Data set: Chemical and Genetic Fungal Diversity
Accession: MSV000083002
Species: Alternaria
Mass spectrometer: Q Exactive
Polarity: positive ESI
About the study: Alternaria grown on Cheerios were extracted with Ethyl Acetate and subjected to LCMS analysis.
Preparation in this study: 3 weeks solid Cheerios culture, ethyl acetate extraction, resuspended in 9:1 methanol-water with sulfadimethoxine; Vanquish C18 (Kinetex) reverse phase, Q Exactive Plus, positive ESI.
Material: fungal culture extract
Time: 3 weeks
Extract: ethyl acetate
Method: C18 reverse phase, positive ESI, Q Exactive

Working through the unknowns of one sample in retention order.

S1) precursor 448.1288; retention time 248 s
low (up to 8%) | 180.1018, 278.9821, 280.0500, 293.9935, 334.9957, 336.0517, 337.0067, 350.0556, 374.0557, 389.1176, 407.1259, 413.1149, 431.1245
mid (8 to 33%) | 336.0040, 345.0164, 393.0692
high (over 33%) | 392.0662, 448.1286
Reads as metal adduct ion. (p = 0.50)

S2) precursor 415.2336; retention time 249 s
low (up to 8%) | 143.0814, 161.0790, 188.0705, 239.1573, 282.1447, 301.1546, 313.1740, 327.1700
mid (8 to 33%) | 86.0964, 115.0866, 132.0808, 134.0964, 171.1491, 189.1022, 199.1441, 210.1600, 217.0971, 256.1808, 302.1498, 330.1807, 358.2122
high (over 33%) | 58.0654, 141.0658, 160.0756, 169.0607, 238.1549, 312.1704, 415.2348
Tentatively Tentoxin, CC(C)CC1NC(=O)C(C)N(C)C(=O)CNC(=O)C(=Cc2ccccc2)N(C)C1=O or a related isomer (C22H30N4O4, [M+H]+). Likely class: Carboxylic acids and derivatives. (p = 0.67).
Structure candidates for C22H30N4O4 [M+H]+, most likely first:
Tentoxin, CC(C)CC1NC(=O)C(C)N(C)C(=O)CNC(=O)C(=Cc2ccccc2)N(C)C1=O (0.67)
not listed (0.33)
Assigned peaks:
415.2348 C22H31N4O4+ (precursor)
358.2122 C20H28N3O3+
330.1807 C18H24N3O3+
312.1704 C18H22N3O2+
302.1498 C16H20N3O3+
256.1808 C16H22N3+
238.1549 C12H20N3O2+
217.0971 C12H13N2O2+
210.1600 C11H20N3O+
199.1441 C10H19N2O2+
189.1022 C11H13N2O+
171.1491 C9H19N2O+
169.0607 C7H9N2O3+
160.0756 C10H10NO+
143.0814 C6H11N2O2+
141.0658 C6H9N2O2+
134.0964 C9H12N+
132.0808 C9H10N+
115.0866 C5H11N2O+
86.0964 C5H12N+
58.0654 C3H8N+

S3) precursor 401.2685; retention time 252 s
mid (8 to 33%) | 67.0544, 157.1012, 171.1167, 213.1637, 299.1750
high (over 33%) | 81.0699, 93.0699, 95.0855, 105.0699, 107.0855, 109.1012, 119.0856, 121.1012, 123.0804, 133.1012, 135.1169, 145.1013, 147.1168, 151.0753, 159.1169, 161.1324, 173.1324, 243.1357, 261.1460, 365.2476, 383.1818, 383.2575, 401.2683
Ion formula C25H37O4+; adduct and structure open. (p = 1.00).
Assigned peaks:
401.2683 C25H37O4+ (precursor)
383.2575 C25H35O3+
365.2476 C25H33O2+
213.1637 C16H21+
173.1324 C13H17+
171.1167 C13H15+
161.1324 C12H17+
159.1169 C12H15+
157.1012 C12H13+
151.0753 C9H11O2+
147.1168 C11H15+
145.1013 C11H13+
135.1169 C10H15+
133.1012 C10H13+
123.0804 C8H11O+
119.0856 C9H11+
109.1012 C8H13+
107.0855 C8H11+
105.0699 C8H9+
95.0855 C7H11+
93.0699 C7H9+
81.0699 C6H9+
67.0544 C5H7+

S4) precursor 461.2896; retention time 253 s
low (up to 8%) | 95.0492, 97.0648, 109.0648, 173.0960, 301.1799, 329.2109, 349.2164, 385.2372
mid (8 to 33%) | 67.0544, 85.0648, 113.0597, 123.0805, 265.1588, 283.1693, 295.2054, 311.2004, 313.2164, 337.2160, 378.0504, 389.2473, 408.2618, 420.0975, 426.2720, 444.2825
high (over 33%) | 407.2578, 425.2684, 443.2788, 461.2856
Mass differences fit H2O to 443.2788, 2 H2O to 425.2684, 3 H2O to 407.2578. By mass alone: 123.0805 C8H11O+, 113.0597 C6H9O2+, 109.0648 C7H9O+, 97.0648 C6H9O+, 95.0492 C6H7O+, 85.0648 C5H9O+, 67.0544 C5H7+. Formula: undetermined. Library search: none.

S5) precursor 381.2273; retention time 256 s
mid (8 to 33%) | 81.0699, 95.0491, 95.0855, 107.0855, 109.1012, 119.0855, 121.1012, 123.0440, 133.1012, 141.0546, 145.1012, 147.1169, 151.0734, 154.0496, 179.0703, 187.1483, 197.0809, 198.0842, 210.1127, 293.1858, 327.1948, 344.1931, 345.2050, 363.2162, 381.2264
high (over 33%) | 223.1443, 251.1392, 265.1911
Ion C21H33O6+, likely [M+H]+ of C21H32O6; structure open.

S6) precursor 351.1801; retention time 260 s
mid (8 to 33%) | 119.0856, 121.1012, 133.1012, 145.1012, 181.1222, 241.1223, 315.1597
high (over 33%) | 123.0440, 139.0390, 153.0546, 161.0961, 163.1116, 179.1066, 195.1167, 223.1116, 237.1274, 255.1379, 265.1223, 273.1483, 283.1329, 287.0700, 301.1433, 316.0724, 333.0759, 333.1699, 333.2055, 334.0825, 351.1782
Ion C19H27O6+, likely [M+H]+ of C19H26O6; structure open. (p = 0.82).
Structure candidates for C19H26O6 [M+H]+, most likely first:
COC(=O)C(C)=CCCC(C)=CCC1(CC(=O)O)CC(=O)CCC1=O (0.07)
C=C(CCC(=O)O)C1CCC2(C)OC3=C(CC12)C(=O)C(OC)CC3O (in silico) (0.03)
not listed (0.90)
Assigned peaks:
351.1782 C19H27O6+ (precursor)
333.1699 C19H25O5+
315.1597 C19H23O4+
301.1433 C18H21O4+
283.1329 C18H19O3+
273.1483 C17H21O3+
265.1223 C18H17O2+
255.1379 C17H19O2+
241.1223 C16H17O2+
237.1274 C17H17O+
223.1116 C16H15O+
181.1222 C11H17O2+
179.1066 C11H15O2+
163.1116 C11H15O+
161.0961 C11H13O+
153.0546 C8H9O3+
145.1012 C11H13+
139.0390 C7H7O3+
133.1012 C10H13+
123.0440 C7H7O2+
119.0856 C9H11+

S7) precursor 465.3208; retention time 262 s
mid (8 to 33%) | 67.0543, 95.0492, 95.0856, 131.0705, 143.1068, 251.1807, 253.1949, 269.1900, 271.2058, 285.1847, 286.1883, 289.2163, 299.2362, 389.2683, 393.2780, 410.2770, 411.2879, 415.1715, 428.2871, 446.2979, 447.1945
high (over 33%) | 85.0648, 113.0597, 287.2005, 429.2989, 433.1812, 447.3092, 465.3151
Mass differences fit 2 H2O to 429.2989. Candidate ion formulas, none certain: C27H45O6+ (score 0.90, explains 61%). Assuming C27H45O6+: fragments: 447.3092 C27H43O5+, 429.2989 C27H41O4+, 393.2780 C27H37O2+, 389.2683 C24H37O4+, 299.2362 C21H31O+, 289.2163 C19H29O2+, 287.2005 C19H27O2+, 271.2058 C19H27O+, 253.1949 C19H25+, 143.1068 C8H15O2+, 131.0705 C6H11O3+, 113.0597 C6H9O2+, 95.0856 C7H11+, 95.0492 C6H7O+, 85.0648 C5H9O+, 67.0543 C5H7+. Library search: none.

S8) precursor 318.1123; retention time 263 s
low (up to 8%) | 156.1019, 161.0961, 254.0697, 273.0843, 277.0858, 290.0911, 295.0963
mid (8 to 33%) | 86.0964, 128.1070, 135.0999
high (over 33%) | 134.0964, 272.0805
By mass alone: 134.0964 C9H12N+, 128.1070 C7H14NO+, 86.0964 C5H12N+. Formula: undetermined. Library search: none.

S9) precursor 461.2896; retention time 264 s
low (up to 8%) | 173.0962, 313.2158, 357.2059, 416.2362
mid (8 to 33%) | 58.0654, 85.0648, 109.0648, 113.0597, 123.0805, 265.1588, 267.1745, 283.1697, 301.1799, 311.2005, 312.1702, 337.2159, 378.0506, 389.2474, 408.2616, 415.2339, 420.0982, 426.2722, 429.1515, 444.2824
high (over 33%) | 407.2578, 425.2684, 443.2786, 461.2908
Ion C27H41O6+, likely [M+H]+ of C27H40O6; structure open. Likely class: Steroids and steroid derivatives. (p = 0.77).
Assigned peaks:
461.2908 C27H41O6+ (precursor)
443.2786 C27H39O5+
425.2684 C27H37O4+
407.2578 C27H35O3+
389.2474 C27H33O2+
357.2059 C22H29O4+
313.2158 C21H29O2+
311.2005 C21H27O2+
301.1799 C19H25O3+
283.1697 C19H23O2+
267.1745 C19H23O+
173.0962 C12H13O+
123.0805 C8H11O+
113.0597 C6H9O2+
109.0648 C7H9O+
85.0648 C5H9O+

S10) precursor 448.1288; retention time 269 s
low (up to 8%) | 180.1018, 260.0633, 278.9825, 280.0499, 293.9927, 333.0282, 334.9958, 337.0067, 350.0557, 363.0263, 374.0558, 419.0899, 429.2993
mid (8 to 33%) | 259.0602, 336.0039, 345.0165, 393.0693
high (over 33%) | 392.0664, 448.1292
Reads as metal adduct ion. (p = 0.50)

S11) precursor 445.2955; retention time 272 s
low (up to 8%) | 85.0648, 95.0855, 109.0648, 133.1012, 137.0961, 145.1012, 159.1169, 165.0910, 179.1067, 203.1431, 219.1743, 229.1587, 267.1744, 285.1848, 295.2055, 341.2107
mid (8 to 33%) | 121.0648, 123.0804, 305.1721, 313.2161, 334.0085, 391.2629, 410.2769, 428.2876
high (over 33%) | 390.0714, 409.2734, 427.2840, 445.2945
Ion C27H41O5+, likely [M+H]+ of C27H40O5; structure open. (p = 0.89).
Assigned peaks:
445.2945 C27H41O5+ (precursor)
427.2840 C27H39O4+
409.2734 C27H37O3+
391.2629 C27H35O2+
341.2107 C22H29O3+
313.2161 C21H29O2+
295.2055 C21H27O+
285.1848 C19H25O2+
267.1744 C19H23O+
229.1587 C16H21O+
219.1743 C15H23O+
203.1431 C14H19O+
179.1067 C11H15O2+
165.0910 C10H13O2+
159.1169 C12H15+
145.1012 C11H13+
137.0961 C9H13O+
133.1012 C10H13+
123.0804 C8H11O+
121.0648 C8H9O+
109.0648 C7H9O+
95.0855 C7H11+
85.0648 C5H9O+

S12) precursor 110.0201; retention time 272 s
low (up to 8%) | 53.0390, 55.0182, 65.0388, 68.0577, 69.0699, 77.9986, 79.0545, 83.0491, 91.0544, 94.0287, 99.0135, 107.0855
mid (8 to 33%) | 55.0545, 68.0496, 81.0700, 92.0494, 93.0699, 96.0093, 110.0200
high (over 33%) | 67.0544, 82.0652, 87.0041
By mass alone: 65.0388 C5H5+. Formula: undetermined. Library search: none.

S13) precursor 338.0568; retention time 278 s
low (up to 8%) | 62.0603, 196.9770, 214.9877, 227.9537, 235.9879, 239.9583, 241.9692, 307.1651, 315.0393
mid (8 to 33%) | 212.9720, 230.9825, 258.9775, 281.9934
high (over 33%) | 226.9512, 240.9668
Reads as inorganic or metal-containing ion. (p = 0.80)

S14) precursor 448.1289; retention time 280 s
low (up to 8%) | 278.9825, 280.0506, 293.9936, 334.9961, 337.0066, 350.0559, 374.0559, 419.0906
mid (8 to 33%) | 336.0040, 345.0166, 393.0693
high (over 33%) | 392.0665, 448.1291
Reads as metal adduct ion. (p = 0.50)

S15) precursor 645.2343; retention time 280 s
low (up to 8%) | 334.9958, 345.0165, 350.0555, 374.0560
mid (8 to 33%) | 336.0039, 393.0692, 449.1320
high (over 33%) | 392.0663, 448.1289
Best ion formula, uncertain: C33H39O13+. The selected precursor is its M+2 isotope peak.

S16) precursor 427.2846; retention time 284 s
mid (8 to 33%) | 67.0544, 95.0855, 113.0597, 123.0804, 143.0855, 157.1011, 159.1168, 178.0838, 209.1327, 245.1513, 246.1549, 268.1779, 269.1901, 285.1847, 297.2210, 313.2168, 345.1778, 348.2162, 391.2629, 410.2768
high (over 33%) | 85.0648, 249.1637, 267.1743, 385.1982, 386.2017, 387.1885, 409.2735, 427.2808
Mass differences fit H2O to 409.2735, 2 H2O to 391.2629. By mass alone: 159.1168 C12H15+, 157.1011 C12H13+, 143.0855 C11H11+, 123.0804 C8H11O+, 113.0597 C6H9O2+, 95.0855 C7H11+, 85.0648 C5H9O+, 67.0544 C5H7+. Formula: undetermined. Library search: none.

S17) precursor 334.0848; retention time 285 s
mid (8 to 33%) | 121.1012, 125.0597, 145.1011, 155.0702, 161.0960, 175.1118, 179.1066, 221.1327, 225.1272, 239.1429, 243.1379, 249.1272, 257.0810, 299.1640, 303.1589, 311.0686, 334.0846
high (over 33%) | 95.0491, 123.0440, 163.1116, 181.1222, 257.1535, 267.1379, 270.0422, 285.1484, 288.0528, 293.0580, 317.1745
By mass alone: 163.1116 C11H15O+, 155.0702 C8H11O3+, 145.1011 C11H13+, 125.0597 C7H9O2+, 123.0440 C7H7O2+, 95.0491 C6H7O+. Formula: undetermined. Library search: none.

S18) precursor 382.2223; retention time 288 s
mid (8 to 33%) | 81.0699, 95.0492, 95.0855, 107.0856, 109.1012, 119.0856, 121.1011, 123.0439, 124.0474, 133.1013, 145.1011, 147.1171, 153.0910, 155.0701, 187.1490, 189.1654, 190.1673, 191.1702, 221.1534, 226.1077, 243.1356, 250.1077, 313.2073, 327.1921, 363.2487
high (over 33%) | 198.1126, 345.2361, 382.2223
Best ion formula, uncertain: C20H32NO6+. (p = 0.74).
Assigned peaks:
382.2223 C20H32NO6+ (precursor)
250.1077 C13H16NO4+
226.1077 C11H16NO4+
221.1534 C14H21O2+
198.1126 C10H16NO3+
187.1490 C14H19+
155.0701 C8H11O3+
153.0910 C9H13O2+
147.1171 C11H15+
145.1011 C11H13+
133.1013 C10H13+
123.0439 C7H7O2+
119.0856 C9H11+
109.1012 C8H13+
107.0856 C8H11+
95.0855 C7H11+
95.0492 C6H7O+
81.0699 C6H9+

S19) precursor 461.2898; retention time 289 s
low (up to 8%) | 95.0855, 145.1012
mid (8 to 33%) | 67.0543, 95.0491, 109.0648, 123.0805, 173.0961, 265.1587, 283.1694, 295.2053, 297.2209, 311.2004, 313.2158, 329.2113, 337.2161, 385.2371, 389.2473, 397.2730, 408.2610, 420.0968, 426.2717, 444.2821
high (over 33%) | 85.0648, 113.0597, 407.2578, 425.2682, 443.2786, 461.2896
Ion C27H41O6+, likely [M+H]+ of C27H40O6; structure open. (p = 0.76).
Assigned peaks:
461.2896 C27H41O6+ (precursor)
443.2786 C27H39O5+
425.2682 C27H37O4+
407.2578 C27H35O3+
397.2730 C26H37O3+
389.2473 C27H33O2+
385.2371 C24H33O4+
329.2113 C21H29O3+
313.2158 C21H29O2+
311.2004 C21H27O2+
297.2209 C21H29O+
295.2053 C21H27O+
283.1694 C19H23O2+
173.0961 C12H13O+
145.1012 C11H13+
123.0805 C8H11O+
113.0597 C6H9O2+
109.0648 C7H9O+
95.0855 C7H11+
95.0491 C6H7O+
85.0648 C5H9O+
67.0543 C5H7+
